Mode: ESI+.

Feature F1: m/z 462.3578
130.846 [6] | 138.822 [6] | 165.106 [7] | 219.174 [22] C15H23O+ | 274.186 [6] | 282.325 [7] | 362.269 [39] C22H36NO3+ (loss of C6H12O) | 367.942 [6] | 462.360 [100] precursor
What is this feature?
Best ion formula, uncertain: C28H48NO4+. RT = 269 s.
Ranked candidates for C28H47NO4 [M+H]+: CCCCc1cc(CCC(=O)OCCN2C(C)(C)CC(O)CC2(C)C)cc(CCCC)c1O: 0.14 | COC(=O)C1CCC2C3CCC4CC(O)C(OC)CC4(C)C3C(NC3CCCCC3)CC12C: 0.03 | not listed: 0.83

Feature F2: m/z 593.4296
84.045 [33] C4H6NO+ | 86.097 [59] C5H12N+ | 101.071 [28] C4H9N2O+ | 130.050 [40] C5H8NO3+ | 147.077 [88] C5H11N2O3+ | 182.081 [9] C9H12NO3+ | 184.061 [9] C8H10NO4+ | 200.103 [32] C8H14N3O3+ | 201.086 [46] | 218.114 [100] C8H16N3O4+ | 242.150 [27] C11H20N3O3+ | 243.134 [9] C11H19N2O4+ | 260.161 [7] C11H22N3O4+ | 342.358 [6] | 348.327 [12] C23H42NO+ | 373.082 [6] | 376.321 [8] C24H42NO2+ | 555.230 [5]
What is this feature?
Best ion formula, uncertain: C32H57N4O6+. RT = 322 s

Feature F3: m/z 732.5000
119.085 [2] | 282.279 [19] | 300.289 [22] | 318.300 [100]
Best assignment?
Tentative formulas, best first: C49H66NO4+ 0.15. RT = 294 s

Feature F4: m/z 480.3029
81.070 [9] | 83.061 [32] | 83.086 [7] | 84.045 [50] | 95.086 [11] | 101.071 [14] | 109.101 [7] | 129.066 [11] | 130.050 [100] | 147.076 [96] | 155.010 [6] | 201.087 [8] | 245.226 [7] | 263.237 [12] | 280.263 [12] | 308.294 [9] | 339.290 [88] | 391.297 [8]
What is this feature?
Low-mass fragments fit 147.076 C5H11N2O3+, 130.050 C5H8NO3+, 129.066 C5H9N2O2+, 109.101 C8H13+, 101.071 C4H9N2O+, 95.086 C7H11+, 84.045 C4H6NO+, 83.086 C6H11+, 83.061 C4H7N2+, 81.070 C6H9+. Possible markers: 84.045 (glutamate or glutamine fragment). RT = 311 s

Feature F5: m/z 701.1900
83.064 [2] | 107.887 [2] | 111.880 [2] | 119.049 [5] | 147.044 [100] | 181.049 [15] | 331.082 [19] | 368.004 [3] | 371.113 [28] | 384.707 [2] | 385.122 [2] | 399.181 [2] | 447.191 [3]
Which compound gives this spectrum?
Tentative formulas, best first: C38H34KN2O9+ 0.14. RT = 280 s

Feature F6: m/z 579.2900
81.070 [23] C6H9+ | 83.086 [4] C6H11+ | 93.070 [9] C7H9+ | 95.086 [27] C7H11+ | 98.984 [34] H4O4P+ | 107.085 [8] C8H11+ | 109.029 [8] C6H5O2+ | 109.101 [18] C8H13+ | 119.085 [4] | 121.101 [10] C9H13+ | 123.117 [11] C9H15+ | 133.101 [7] C10H13+ | 155.011 [100] C3H8O5P+ | 245.226 [12] C18H29+ | 263.237 [24] C18H31O+ | 317.063 [8] C9H18O10P+ | 337.274 [58] C21H37O3+ | 342.051 [11]
Annotation?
Best ion formula, uncertain: C27H48O11P+. Likely class: Glycerophospholipids. RT = 298 s

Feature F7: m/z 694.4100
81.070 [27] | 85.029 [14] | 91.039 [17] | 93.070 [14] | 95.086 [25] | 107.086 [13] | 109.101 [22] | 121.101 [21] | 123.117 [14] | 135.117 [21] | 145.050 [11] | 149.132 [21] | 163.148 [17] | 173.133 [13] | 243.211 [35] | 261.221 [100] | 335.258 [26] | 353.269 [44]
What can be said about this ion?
Tentative formulas, best first: C44H56NO6+ 0.08. Low-mass fragments fit 173.133 C13H17+, 163.148 C12H19+, 149.132 C11H17+, 135.117 C10H15+, 123.117 C9H15+, 121.101 C9H13+, 109.101 C8H13+, 107.086 C8H11+, 95.086 C7H11+, 93.070 C7H9+, 91.039 C3H7O3+, 85.029 C4H5O2+, 81.070 C6H9+. RT = 289 s

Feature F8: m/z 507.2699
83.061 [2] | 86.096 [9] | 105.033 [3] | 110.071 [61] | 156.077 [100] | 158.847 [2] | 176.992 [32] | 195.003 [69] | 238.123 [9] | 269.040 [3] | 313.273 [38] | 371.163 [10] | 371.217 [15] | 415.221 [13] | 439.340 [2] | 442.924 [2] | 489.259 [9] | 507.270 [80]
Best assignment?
The ion is C22H45NaO9P+. RT = 314 s

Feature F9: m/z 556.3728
84.045 [22] C4H6NO+ | 86.097 [8] C5H12N+ | 87.044 [2] | 89.060 [38] | 101.071 [6] C4H9N2O+ | 102.055 [3] | 120.081 [52] C8H10N+ | 130.050 [83] C5H8NO3+ | 133.086 [28] | 147.076 [100] C5H11N2O3+ | 177.112 [10] | 371.227 [11] | 382.310 [5] C26H40NO+ (loss of C6H10N2O4) | 488.275 [9] | 556.374 [3] precursor
Best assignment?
Best ion formula, uncertain: C32H50N3O5+. RT = 325 s.
Ranked candidates for C32H49N3O5 [M+H]+: CCCCCC=CCC=CCCCCCCCC(=O)NC(Cc1ccccc1)C(=O)NC(CCC(N)=O)C(=O)O (in silico): 0.09 | CCCCCC=CCC=CCCCCCCCC(=O)NC(CCC(N)=O)C(=O)NC(Cc1ccccc1)C(=O)O (in silico): 0.05 | not listed: 0.86

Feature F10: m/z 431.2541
81.070 [5] C6H9+ | 95.086 [6] C7H11+ | 109.101 [3] | 113.000 [56] CH6O4P+ | 169.026 [100] C4H10O5P+ | 245.227 [2] | 263.237 [5] C18H31O+ (loss of C4H9O5P) | 360.251 [4]
Best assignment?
Best ion formula, uncertain: C22H40O6P+. This ion alone may not settle the call. RT = 320 s

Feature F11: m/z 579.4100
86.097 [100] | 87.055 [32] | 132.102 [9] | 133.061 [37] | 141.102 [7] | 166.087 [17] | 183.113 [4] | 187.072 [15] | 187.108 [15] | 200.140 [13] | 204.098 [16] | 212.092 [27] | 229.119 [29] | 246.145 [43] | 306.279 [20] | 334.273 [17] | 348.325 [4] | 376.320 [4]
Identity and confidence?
Tentative formulas, best first: C31H55N4O6+ 0.11. Low-mass fragments fit 132.102 C6H14NO2+, 87.055 C3H7N2O+, 86.097 C5H12N+. RT = 321 s

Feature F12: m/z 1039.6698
86.097 [16] C5H12N+ | 104.107 [93] C5H14NO+ | 125.000 [5] C2H6O4P+ | 184.073 [100] C5H15NO4P+ | 502.329 [15] | 520.340 [70]
What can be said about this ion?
Best ion formula, uncertain: C52H101N2O14P2+. Likely class: Glycerophospholipids. RT = 303 s

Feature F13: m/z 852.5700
81.070 [17] C6H9+ | 83.086 [7] C6H11+ | 85.102 [7] C6H13+ | 93.070 [3] | 95.086 [17] C7H11+ | 97.101 [5] C7H13+ | 109.101 [10] C8H13+ | 121.101 [2] | 123.117 [5] C9H15+ | 575.504 [100] C37H67O4+ | 784.486 [3]
What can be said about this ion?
Best ion formula, uncertain: C43H82NO15+. The call may need more than this one scan. RT = 322 s

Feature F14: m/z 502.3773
85.101 [27] C6H13+ | 87.044 [14] C4H7O2+ | 87.055 [38] | 89.060 [100] | 104.053 [19] | 121.065 [63] C8H9O+ | 133.061 [13] | 133.086 [82] | 147.080 [14] C10H11O+ | 150.058 [9] | 165.091 [49] C10H13O2+ | 177.112 [24] | 209.117 [17] C12H17O3+ | 247.206 [25] C17H27O+ | 271.154 [9] C14H23O5+ | 291.231 [50] | 359.207 [57] C18H31O7+ (loss of C9H21N) | 485.347 [37] C27H49O7+ (loss of NH3)
Identity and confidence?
Tentatively CCCCCCCCCc1ccc(OCCOCCOCCOCCOCCOCCO)cc1 or a related isomer (C27H48O7, [M+NH4]+). Likely class: Benzene and substituted derivatives. RT = 324 s.
Ranked candidates for C27H48O7 [M+NH4]+: CCCCCCC(C)(C)c1ccc(OCCOCCOCCOCCOCCOCCO)cc1: 0.21 | CCCCCCCCCc1ccc(OCCOCCOCCOCCOCCOCCO)cc1: 0.14 | not listed: 0.65

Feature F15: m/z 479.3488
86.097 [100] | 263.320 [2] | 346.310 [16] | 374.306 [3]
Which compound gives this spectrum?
Tentative formulas, best first: C27H47N2O5+ 0.28. Low-mass fragments fit 86.097 C5H12N+. Possible markers: 86.097 (leucine or isoleucine immonium). RT = 321 s

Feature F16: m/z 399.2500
83.086 [50] C6H11+ | 95.085 [5] C7H11+ | 98.984 [16] H4O4P+ | 101.060 [6] C5H9O2+ | 101.096 [42] C6H13O+ (*CCOCCCC) | 109.101 [5] C8H13+ | 119.086 [6] C9H11+ | 129.055 [7] C6H9O3+ | 143.010 [20] C2H8O5P+ | 144.138 [35] | 145.142 [20] | 199.073 [100] C6H16O5P+ | 280.262 [5] | 281.266 [20] | 298.274 [5] | 299.161 [42] C12H28O6P+ (*OP(=O)(OCCOCCCC)OCCOCCCC) | 299.276 [24] | 399.252 [7] precursor
What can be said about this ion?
Likely Tri(butoxyethyl)phosphate, CCCCOCCOP(=O)(OCCOCCCC)OCCOCCCC (C18H39O7P, [M+H]+). Likely class: Organic phosphoric acids and derivatives. RT = 320 s.
Ranked candidates for C18H39O7P [M+H]+: Tri(butoxyethyl)phosphate, CCCCOCCOP(=O)(OCCOCCCC)OCCOCCCC: 0.90 | not listed: 0.10

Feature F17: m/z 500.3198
229.080 [3] | 317.130 [2] | 338.266 [24] C18H37NNaO3+ (loss of C6H10O5) | 352.922 [2] | 380.277 [56] C20H39NNaO4+ (loss of C4H8O4) | 425.135 [2] | 464.296 [15] | 500.320 [100] precursor
What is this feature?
Likely formula C24H47NO8 ([M+Na]+, ion C24H47NNaO8+). This ion alone may not settle the call. RT = 270 s

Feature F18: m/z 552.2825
105.034 [36] C7H5O+ | 116.071 [9] C5H10NO2+ | 117.070 [19] C9H9+ | 122.060 [6] C7H8NO+ | 134.096 [7] C9H12N+ | 203.103 [5] C8H15N2O4+ | 224.107 [18] C15H14NO+ | 238.123 [100] C16H16NO+ | 252.102 [5] C16H14NO2+ | 254.113 [3] | 256.133 [34] C16H18NO2+
What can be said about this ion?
Likely formula C34H34N2O4 ([M+NH4]+, ion C34H38N3O4+). RT = 309 s.
Ranked candidates for C34H34N2O4 [M+NH4]+: O=C(NC(COC(=O)C(CCCc1ccccc1)NC(=O)c1ccccc1)Cc1ccccc1)c1ccccc1 (in silico): 0.14 | not listed: 0.86

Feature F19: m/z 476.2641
81.034 [4] | 111.044 [2] | 129.055 [2] | 133.065 [100] C9H9O+ | 279.122 [10] C15H19O5+ (loss of C11H19NO2) | 297.133 [39] C15H21O6+ (loss of C11H17NO)
Which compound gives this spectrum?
Best ion formula, uncertain: C26H38NO7+. RT = 277 s

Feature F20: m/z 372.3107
81.070 [16] C6H9+ | 83.086 [18] C6H11+ | 93.070 [8] C7H9+ | 95.086 [20] C7H11+ | 97.101 [12] C7H13+ | 107.085 [8] C8H11+ | 109.101 [13] C8H13+ | 116.107 [97] C6H14NO+ | 121.101 [9] C9H13+ | 249.221 [12] | 252.268 [9] C17H34N+ (loss of C4H8O4) | 264.269 [11] C18H34N+ (loss of C3H8O4) | 270.279 [15] C17H36NO+ (loss of C4H6O3) | 277.216 [38] C18H29O2+ (loss of C3H13NO2) | 282.279 [88] C18H36NO+ (loss of C3H6O3) | 295.227 [9] C18H31O3+ (loss of C3H11NO) | 300.289 [100] C18H38NO2+ (loss of C3H4O2) | 309.242 [46] C19H33O3+ (loss of C2H9NO)
Which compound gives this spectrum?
Best ion formula, uncertain: C21H42NO4+. RT = 318 s

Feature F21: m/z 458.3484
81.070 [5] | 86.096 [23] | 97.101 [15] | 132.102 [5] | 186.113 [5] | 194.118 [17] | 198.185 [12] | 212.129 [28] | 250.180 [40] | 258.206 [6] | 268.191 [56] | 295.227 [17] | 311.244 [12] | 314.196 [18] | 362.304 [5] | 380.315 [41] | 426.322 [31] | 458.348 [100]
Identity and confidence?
Tentative formulas, best first: C25H48NO6+ 0.56. Under C25H48NO6+: peaks explained: 426.322 C24H44NO5+, 380.315 C23H42NO3+, 362.304 C23H40NO2+, 314.196 C16H28NO5+, 295.227 C18H31O3+, 268.191 C15H26NO3+, 258.206 C14H28NO3+, 250.180 C15H24NO2+, 212.129 C11H18NO3+, 198.185 C12H24NO+, 194.118 C11H16NO2+, 186.113 C9H16NO3+, 132.102 C6H14NO2+, 97.101 C7H13+, 86.096 C5H12N+, 81.070 C6H9+. Precursor loses CH4O to 426.322. RT = 271 s

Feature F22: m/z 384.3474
79.054 [4] C6H7+ | 81.070 [15] C6H9+ | 83.086 [6] C6H11+ | 93.070 [5] C7H9+ | 95.086 [17] C7H11+ | 97.101 [5] C7H13+ | 107.086 [5] C8H11+ | 109.101 [9] C8H13+ | 119.086 [4] C9H11+ | 121.101 [6] C9H13+ | 123.117 [4] C9H15+ | 130.123 [71] C7H16NO+ | 250.253 [7] C17H32N+ (loss of C6H14O3) | 262.253 [7] | 280.263 [62] C18H34NO+ (loss of C5H12O2) | 298.273 [65] C18H36NO2+ (loss of C5H10O) | 366.337 [7] C23H44NO2+ (loss of H2O) | 384.347 [100] precursor
What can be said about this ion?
Tentatively the lipid Cer 23:1;O2 (C23H45NO3, [M+H]+). RT = 315 s

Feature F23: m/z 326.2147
79.054 [5] C6H7+ | 81.070 [100] C6H9+ | 88.022 [3] | 93.070 [15] C7H9+ | 95.086 [42] C7H11+ | 97.101 [3] | 105.001 [4] | 107.085 [13] C8H11+ | 109.101 [38] C8H13+ | 111.117 [3] | 121.101 [37] C9H13+ | 122.027 [62] C3H8NO2S+ | 123.117 [29] C9H15+ (*C=C(C)CCC=C(C)C) | 135.117 [24] C10H15+ (loss of C8H17NO2S) | 137.132 [13] C10H17+ (*CC=C(C)CCC=C(C)C) | 149.133 [49] C11H17+ (loss of C7H15NO2S) | 205.195 [5] C15H25+ (*CC=C(C)CCC=C(C)CCC=C(C)C) | 224.235 [3]
Which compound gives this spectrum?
Likely S-farnesylcysteine, CC(C)=CCCC(C)=CCCC(C)=CCSCC(N)C(=O)O (C18H31NO2S, [M+H]+). Likely class: Prenol lipids. RT = 277 s.
Ranked candidates for C18H31NO2S [M+H]+: S-farnesylcysteine, CC(C)=CCCC(C)=CCCC(C)=CCSCC(N)C(=O)O: 0.70 | CC(C)=CCCC(C)=CCCC(C)=CCNC(CS)C(=O)O: 0.08 | not listed: 0.22

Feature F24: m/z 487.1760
91.054 [4] C7H7+ | 119.050 [10] C8H7O+ | 147.044 [100] C9H7O2+ | 263.106 [4] | 291.101 [25] C19H15O3+ (loss of C10H12O4) | 323.126 [11] C20H19O4+ (loss of C9H8O3)
What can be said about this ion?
Likely formula C29H26O7 ([M+H]+, ion C29H27O7+). RT = 272 s

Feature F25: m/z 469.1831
104.046 [2] | 129.055 [2] | 133.065 [100] C9H9O+ | 151.076 [3] | 169.047 [3] | 279.122 [2] | 319.115 [54] C15H20NaO6+ (loss of C9H10O2) | 377.232 [2] | 469.183 [93] precursor
Best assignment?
Best ion formula, uncertain: C24H30NaO8+. RT = 272 s

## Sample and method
Organism: Zea mays
MS platform: Q-Exactive
Preparation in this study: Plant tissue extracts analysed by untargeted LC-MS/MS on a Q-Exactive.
Sample metadata: treatment: uninoculated control; material: seed; time: time point T4
Data set: Corn Time Laps II
Keywords: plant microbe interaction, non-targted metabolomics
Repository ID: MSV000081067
